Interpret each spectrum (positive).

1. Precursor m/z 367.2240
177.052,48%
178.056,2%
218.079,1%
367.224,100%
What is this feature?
Best ion formula, uncertain: C22H32NaO3+. Likely class: Prenol lipids. It comes off at 427 s.
Structure candidates for C22H32O3 [M+Na]+, most likely first: Tricycloalternarene 4a, COC1CCC(=O)C2=C1OC1(C)CC=C(C(C)CCC=C(C)C)C1C2, p=0.19; Tricycloalternarene 4b, COC1CCC2=C(CC3C(C(C)CCC=C(C)C)=CCC3(C)O2)C1=O, p=0.16; other, p=0.65
Peaks: 177.052 C8H10NaO3+ (loss of C14H22); 367.224 precursor

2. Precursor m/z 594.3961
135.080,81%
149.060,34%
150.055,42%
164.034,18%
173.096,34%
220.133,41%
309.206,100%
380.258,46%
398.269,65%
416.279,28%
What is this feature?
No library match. No confident formula. Fragments with one fitting formula: 135.080 C9H11O+. It comes off at 428 s.

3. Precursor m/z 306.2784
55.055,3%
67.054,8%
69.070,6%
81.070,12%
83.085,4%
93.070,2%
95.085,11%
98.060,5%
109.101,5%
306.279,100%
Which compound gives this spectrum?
Best ion formula, uncertain: C20H36NO+. It comes off at 428 s.
Peaks: 55.055 C4H7+; 67.054 C5H7+; 69.070 C5H9+; 81.070 C6H9+; 83.085 C6H11+; 93.070 C7H9+; 95.085 C7H11+; 98.060 C5H8NO+; 109.101 C8H13+ (loss of C12H23NO); 306.279 precursor

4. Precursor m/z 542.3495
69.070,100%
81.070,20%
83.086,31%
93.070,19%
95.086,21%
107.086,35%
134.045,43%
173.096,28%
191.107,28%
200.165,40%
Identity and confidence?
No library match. Tentative formulas, best first: C29H52NO6S+ 0.36. Fragments with one fitting formula: 107.086 C8H11+, 95.086 C7H11+, 93.070 C7H9+, 83.086 C6H11+, 81.070 C6H9+, 69.070 C5H9+. It comes off at 431 s.

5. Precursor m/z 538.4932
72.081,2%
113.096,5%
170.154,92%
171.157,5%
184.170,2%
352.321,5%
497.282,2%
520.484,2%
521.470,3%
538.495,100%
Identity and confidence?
C32H64N3O3+; most likely C32H63N3O3 as [M+H]+. No structure assigned. It comes off at 431 s.
Peaks: 113.096 C7H13O+; 170.154 C10H20NO+; 352.321 C22H42NO2+ (loss of C10H22N2O); 538.495 precursor

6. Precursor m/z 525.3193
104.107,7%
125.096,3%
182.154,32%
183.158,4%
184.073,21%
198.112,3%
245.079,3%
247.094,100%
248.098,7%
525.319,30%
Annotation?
Best ion formula, uncertain: C30H46NaO6+. Another ion of the same compound would help confirm this. It comes off at 432 s.
Peaks: 184.073 C9H12O4+•; 247.094 C12H16NaO4+; 525.319 precursor

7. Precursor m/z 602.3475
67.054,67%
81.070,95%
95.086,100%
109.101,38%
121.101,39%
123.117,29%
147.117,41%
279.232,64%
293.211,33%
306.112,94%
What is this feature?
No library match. Tentative formulas, best first: C37H48NO6+ 0.73. If C37H48NO6+: fragment formulas: 306.112 C19H16NO3+, 293.211 C18H29O3+, 279.232 C18H31O2+, 147.117 C11H15+, 123.117 C9H15+, 109.101 C8H13+, 95.086 C7H11+, 81.070 C6H9+, 67.054 C5H7+. It comes off at 433 s.

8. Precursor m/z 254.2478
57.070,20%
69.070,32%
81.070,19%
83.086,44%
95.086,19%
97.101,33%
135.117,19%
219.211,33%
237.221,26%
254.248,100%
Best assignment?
C16H32NO+; most likely C16H31NO as [M+H]+. No structure assigned. Likely class: Fatty Acyls. It comes off at 433 s.
Peaks: 57.070 C4H9+ (loss of C12H23NO); 69.070 C5H9+ (loss of C11H23NO); 81.070 C6H9+ (loss of C10H23NO); 83.086 C6H11+ (loss of C10H21NO); 95.086 C7H11+ (loss of C9H21NO); 97.101 C7H13+ (loss of C9H19NO); 135.117 C10H15+ (loss of C6H17NO); 219.211 C16H27+ (loss of H2O + NH3); 237.221 C16H29O+ (loss of NH3); 254.248 precursor

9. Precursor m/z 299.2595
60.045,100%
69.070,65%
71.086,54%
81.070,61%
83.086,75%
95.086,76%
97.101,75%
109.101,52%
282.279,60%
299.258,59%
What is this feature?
The ion is C18H35O3+. It comes off at 433 s.
Peaks: 69.070 C5H9+; 71.086 C5H11+; 81.070 C6H9+; 83.086 C6H11+; 95.086 C7H11+; 97.101 C7H13+; 109.101 C8H13+ (loss of C10H22O3); 299.258 precursor

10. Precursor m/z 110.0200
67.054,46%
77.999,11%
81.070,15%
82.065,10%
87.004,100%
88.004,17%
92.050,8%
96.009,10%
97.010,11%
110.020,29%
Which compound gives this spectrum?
Reads as magnesium adduct ion (MgC2H4N3O+). This scan alone may not settle the call. It comes off at 435 s.

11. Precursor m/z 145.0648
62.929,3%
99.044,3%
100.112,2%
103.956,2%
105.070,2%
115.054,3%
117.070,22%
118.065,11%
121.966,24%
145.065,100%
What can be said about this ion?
The ion is C10H9O+. It comes off at 435 s.

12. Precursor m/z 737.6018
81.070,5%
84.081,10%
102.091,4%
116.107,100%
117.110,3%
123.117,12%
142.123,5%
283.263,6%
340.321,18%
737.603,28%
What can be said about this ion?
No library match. Tentative formulas, best first: C43H81N2O7+ 0.17. Fragments with one fitting formula: 142.123 C8H16NO+, 123.117 C9H15+, 116.107 C6H14NO+, 84.081 C5H10N+, 81.070 C6H9+. It comes off at 435 s.

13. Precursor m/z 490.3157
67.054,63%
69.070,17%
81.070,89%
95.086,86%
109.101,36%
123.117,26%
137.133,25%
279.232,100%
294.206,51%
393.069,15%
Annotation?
Best ion formula, uncertain: C28H44NO6+. Another ion of the same compound would help confirm this. It comes off at 436 s.
Peaks: 67.054 C5H7+; 69.070 C5H9+; 81.070 C6H9+; 95.086 C7H11+; 109.101 C8H13+; 123.117 C9H15+; 137.133 C10H17+; 279.232 C18H31O2+; 294.206 C17H28NO3+ (loss of C11H16O3)

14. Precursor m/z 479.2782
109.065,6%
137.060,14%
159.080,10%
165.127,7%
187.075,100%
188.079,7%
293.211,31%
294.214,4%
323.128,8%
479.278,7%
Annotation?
Best ion formula, uncertain: C28H40NaO5+. This scan alone may not settle the call. It comes off at 436 s.
Peaks: 109.065 C7H9O+; 137.060 C8H9O2+; 159.080 C11H11O+; 165.127 C11H17O+; 187.075 C12H11O2+; 293.211 C18H29O3+ (loss of C10H11NaO2); 479.278 precursor

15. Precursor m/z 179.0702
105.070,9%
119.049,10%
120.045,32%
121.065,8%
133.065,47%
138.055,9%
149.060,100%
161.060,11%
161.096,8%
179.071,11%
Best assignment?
C10H11O3+; most likely C10H10O3 as [M+H]+. No structure assigned. It comes off at 436 s.
Peaks: 105.070 C8H9+ (loss of C2H2O3); 119.049 C8H7O+ (loss of C2H4O2); 121.065 C8H9O+ (loss of C2H2O2); 133.065 C9H9O+ (loss of CH2O2); 149.060 C9H9O2+ (loss of CH2O); 161.060 C10H9O2+ (loss of H2O); 179.071 precursor

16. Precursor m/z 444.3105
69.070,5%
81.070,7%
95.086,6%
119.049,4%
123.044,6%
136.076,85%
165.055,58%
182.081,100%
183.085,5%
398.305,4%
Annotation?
A weak lead: FA 18:2 amide of tyrosine, C27H41NO4, [M+H]+. It comes off at 437 s.
Peaks: 69.070 C5H9+; 81.070 C6H9+; 95.086 C7H11+; 119.049 C8H7O+; 123.044 C7H7O2+; 136.076 C8H10NO+; 165.055 C9H9O3+; 182.081 C9H12NO3+; 398.305 C26H40NO2+ (loss of CH2O2)

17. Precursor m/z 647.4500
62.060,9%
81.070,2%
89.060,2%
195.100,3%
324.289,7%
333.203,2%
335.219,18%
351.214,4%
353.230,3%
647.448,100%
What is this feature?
Best ion formula, uncertain: C36H64NaO8+. It comes off at 438 s.
Peaks: 81.070 C6H9+; 195.100 C9H16NaO3+; 333.203 C18H30NaO4+; 335.219 C18H32NaO4+; 351.214 C18H32NaO5+; 353.230 C18H34NaO5+; 647.448 precursor

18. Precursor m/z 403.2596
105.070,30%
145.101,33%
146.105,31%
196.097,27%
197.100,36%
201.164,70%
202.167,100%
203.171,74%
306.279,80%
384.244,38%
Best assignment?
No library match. No confident formula. Fragments with one fitting formula: 145.101 C11H13+, 105.070 C8H9+. It comes off at 438 s.

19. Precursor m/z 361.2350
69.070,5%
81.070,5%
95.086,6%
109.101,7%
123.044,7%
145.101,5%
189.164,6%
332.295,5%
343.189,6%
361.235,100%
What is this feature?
Best ion formula, uncertain: C20H34NaO4+. This scan alone may not settle the call. It comes off at 440 s.
Peaks: 69.070 C5H9+; 81.070 C6H9+; 95.086 C7H11+; 109.101 C8H13+; 123.044 C7H7O2+; 145.101 C11H13+; 189.164 C14H21+ (loss of C6H13NaO4); 361.235 precursor

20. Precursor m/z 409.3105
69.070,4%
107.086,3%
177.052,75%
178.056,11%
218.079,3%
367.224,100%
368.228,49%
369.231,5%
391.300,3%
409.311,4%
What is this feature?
Best ion formula, uncertain: C28H41O2+. This scan alone may not settle the call. Much of the strong signal is not assigned to this ion. It comes off at 440 s.

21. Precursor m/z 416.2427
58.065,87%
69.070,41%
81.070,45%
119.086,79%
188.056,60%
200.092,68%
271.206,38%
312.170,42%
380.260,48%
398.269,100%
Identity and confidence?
C24H34NO5+; most likely C24H33NO5 as [M+H]+. No structure assigned. It comes off at 441 s.
Peaks: 58.065 C3H8N+; 69.070 C5H9+; 81.070 C6H9+; 119.086 C9H11+; 188.056 C7H10NO5+; 200.092 C9H14NO4+; 271.206 C19H27O+ (loss of C5H7NO4)

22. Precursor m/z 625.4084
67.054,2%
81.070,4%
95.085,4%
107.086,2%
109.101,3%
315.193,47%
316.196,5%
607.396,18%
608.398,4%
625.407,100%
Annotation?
C36H58NaO7+; most likely C36H58O7 as [M+Na]+. No structure assigned. It comes off at 441 s.
Peaks: 67.054 C5H7+; 81.070 C6H9+; 95.085 C7H11+; 107.086 C8H11+; 109.101 C8H13+; 315.193 C18H28NaO3+; 607.396 C36H56NaO6+ (loss of H2O); 625.407 precursor

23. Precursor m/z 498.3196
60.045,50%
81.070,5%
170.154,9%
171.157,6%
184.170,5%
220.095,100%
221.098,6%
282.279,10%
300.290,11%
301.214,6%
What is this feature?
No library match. No confident formula. Fragments with one fitting formula: 170.154 C10H20NO+, 81.070 C6H9+, 60.045 C2H6NO+. It comes off at 442 s.

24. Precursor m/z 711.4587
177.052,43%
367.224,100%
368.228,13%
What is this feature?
Best ion formula, uncertain: C44H64NaO6+. Likely class: Prenol lipids. It comes off at 442 s.
Peaks: 177.052 C8H10NaO3+; 367.224 C22H32NaO3+

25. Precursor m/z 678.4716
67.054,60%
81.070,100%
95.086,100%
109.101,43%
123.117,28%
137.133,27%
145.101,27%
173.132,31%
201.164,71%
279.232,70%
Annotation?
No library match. Tentative formulas, best first: C35H69NO9P+ 0.36; C42H64NO6+ 0.12. Fragments with one fitting formula: 173.132 C13H17+, 145.101 C11H13+, 137.133 C10H17+, 123.117 C9H15+, 109.101 C8H13+, 95.086 C7H11+, 81.070 C6H9+, 67.054 C5H7+. It comes off at 442 s.

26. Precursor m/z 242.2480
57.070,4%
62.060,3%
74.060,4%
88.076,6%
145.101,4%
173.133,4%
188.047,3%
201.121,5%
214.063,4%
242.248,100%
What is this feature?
Best ion formula, uncertain: C15H32NO+. It comes off at 443 s.

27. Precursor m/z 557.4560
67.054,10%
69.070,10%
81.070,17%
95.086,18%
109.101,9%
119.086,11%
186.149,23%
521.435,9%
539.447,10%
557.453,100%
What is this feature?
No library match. No confident formula. Losses from the precursor: H2O to 539.447, 2 H2O to 521.435. Fragments with one fitting formula: 119.086 C9H11+, 109.101 C8H13+, 95.086 C7H11+, 81.070 C6H9+, 69.070 C5H9+, 67.054 C5H7+. It comes off at 444 s.

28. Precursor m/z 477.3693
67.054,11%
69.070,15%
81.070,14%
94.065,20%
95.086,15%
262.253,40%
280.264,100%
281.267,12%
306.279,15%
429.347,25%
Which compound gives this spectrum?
Best ion formula, uncertain: C28H49N2O4+. It comes off at 445 s.
Peaks: 67.054 C5H7+; 69.070 C5H9+; 81.070 C6H9+; 94.065 C6H8N+; 95.086 C7H11+; 262.253 C18H32N+; 280.264 C18H34NO+ (loss of C10H15NO3); 306.279 C20H36NO+ (loss of C8H13NO3); 429.347 C27H45N2O2+ (loss of CH4O2)

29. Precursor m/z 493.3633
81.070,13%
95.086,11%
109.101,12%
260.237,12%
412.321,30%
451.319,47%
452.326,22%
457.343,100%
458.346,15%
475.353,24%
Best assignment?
Best ion formula, uncertain: C28H49N2O5+. It comes off at 446 s.
Peaks: 81.070 C6H9+; 95.086 C7H11+; 109.101 C8H13+; 260.237 C18H30N+; 412.321 C27H42NO2+ (loss of CH7NO3); 452.326 C25H44N2O5+•; 457.343 C28H45N2O3+ (loss of 2 H2O); 475.353 C28H47N2O4+ (loss of H2O)

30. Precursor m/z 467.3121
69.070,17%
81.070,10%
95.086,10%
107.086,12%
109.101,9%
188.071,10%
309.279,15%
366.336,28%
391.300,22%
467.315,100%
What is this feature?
Best ion formula, uncertain: C28H44NaO4+. Another ion of the same compound would help confirm this. It comes off at 447 s.
Peaks: 69.070 C5H9+; 81.070 C6H9+; 95.086 C7H11+; 107.086 C8H11+; 109.101 C8H13+; 309.279 C20H37O2+ (loss of C8H7NaO2); 391.300 C28H39O+ (loss of H5NaO3); 467.315 precursor

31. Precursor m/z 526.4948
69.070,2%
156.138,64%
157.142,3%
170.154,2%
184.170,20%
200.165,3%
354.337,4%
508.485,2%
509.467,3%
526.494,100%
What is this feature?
Best ion formula, uncertain: C31H64N3O3+. This scan alone may not settle the call. It comes off at 447 s.
Peaks: 156.138 C9H18NO+; 184.170 C11H22NO+; 200.165 C11H22NO2+; 354.337 C22H44NO2+ (loss of C9H20N2O); 509.467 C31H61N2O3+ (loss of NH3); 526.494 precursor

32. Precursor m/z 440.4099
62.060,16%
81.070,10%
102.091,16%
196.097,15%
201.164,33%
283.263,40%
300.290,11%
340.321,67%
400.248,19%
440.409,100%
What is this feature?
Best ion formula, uncertain: C27H54NO3+. It comes off at 447 s.
Structure candidates for C27H53NO3 [M+H]+, most likely first: CCCCCCCCCCCCCCCC(=O)OCCN1C(C)(C)CC(O)CC1(C)C (in silico), p=0.14; other, p=0.86
Peaks: 62.060 C2H8NO+; 81.070 C6H9+; 102.091 C5H12NO+; 201.164 C15H21+; 283.263 C18H35O2+ (loss of C9H19NO); 300.290 C18H38NO2+ (loss of C9H16O); 340.321 C21H42NO2+ (loss of C6H12O); 440.409 precursor

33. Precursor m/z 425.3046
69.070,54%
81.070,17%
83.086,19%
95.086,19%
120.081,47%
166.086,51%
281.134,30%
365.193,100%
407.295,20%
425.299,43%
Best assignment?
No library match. No confident formula. Losses from the precursor: H2O to 407.295. Fragments with one fitting formula: 120.081 C8H10N+, 95.086 C7H11+, 83.086 C6H11+, 81.070 C6H9+, 69.070 C5H9+. Commonly read as 120.081 (phenylalanine immonium), though other structures fit. It comes off at 448 s.

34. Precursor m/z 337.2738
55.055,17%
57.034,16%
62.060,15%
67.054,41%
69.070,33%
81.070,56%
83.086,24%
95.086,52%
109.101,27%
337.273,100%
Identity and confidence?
A weak lead: MG 18:2, C21H38O4, [M+H-H2O]+. It comes off at 449 s.
Peaks: 55.055 C4H7+; 57.034 C3H5O+; 67.054 C5H7+; 69.070 C5H9+; 81.070 C6H9+; 83.086 C6H11+; 95.086 C7H11+; 109.101 C8H13+; 337.273 precursor

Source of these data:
Organism: Alternaria
Instrument: Q Exactive
Time: 3 weeks
Method: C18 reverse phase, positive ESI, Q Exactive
Material: fungal culture extract
Extract: ethyl acetate
Dataset: Chemical and Genetic Fungal Diversity
Tags: LCMS, ALTERNARIA
MassIVE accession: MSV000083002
